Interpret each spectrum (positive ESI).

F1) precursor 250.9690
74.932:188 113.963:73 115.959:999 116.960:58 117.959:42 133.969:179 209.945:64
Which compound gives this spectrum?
Likely inorganic or metal-containing ion. RT 23.5 min.

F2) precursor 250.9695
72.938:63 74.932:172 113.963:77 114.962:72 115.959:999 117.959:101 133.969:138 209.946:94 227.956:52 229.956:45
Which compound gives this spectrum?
Likely inorganic or metal-containing ion. RT 23.0 min.

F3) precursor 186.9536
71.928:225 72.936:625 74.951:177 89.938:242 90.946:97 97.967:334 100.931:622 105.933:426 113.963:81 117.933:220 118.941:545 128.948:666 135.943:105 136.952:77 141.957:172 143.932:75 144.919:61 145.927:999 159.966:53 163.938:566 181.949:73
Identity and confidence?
Likely inorganic or metal-containing ion. RT 24.1 min.

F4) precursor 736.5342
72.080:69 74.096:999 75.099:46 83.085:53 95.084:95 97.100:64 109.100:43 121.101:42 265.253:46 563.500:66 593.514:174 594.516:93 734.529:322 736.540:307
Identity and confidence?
Tentative composition C51H71NNaO+. This scan alone may not settle the call. RT 22.6 min.
Annotated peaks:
  72.080 C4H10N+
  74.096 C4H12N+
  83.085 C6H11+
  109.100 C8H13+
  121.101 C9H13+
  265.253 C18H33O+
  736.540 precursor

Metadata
Organism or sample type: Burkholderia
Instrument: impact
Medium: LB
Time: 48 h
Genotype: hmgA variant
Strain: Burkholderia cenocepacia J2315 hmgA variant
Extract: ethyl acetate
Study: Burkholderia trimethoprim LB
Keywords: Burkholderia, Trimethoprim
